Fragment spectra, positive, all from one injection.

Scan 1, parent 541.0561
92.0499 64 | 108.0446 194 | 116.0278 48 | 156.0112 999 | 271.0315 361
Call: By mass alone: 108.0446 C6H6NO+, 92.0499 C6H6N+. RT = 4.9 min

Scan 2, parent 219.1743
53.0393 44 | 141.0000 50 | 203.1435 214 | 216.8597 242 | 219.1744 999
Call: Main product ions: 203.1435 C14H19O+, 53.0393 C4H5+. Best ion formula, uncertain: C15H23O+. RT = 4.9 min

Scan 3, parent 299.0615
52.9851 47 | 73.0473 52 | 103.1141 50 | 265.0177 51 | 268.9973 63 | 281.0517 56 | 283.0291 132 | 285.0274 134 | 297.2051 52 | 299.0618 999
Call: Reads as metal adduct ion. (p = 0.52). RT = 5.0 min

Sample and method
Instrument: Q Exactive HF
Preparation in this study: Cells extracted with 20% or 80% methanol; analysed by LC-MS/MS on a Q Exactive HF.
Run details: run type: pooled QC
Study: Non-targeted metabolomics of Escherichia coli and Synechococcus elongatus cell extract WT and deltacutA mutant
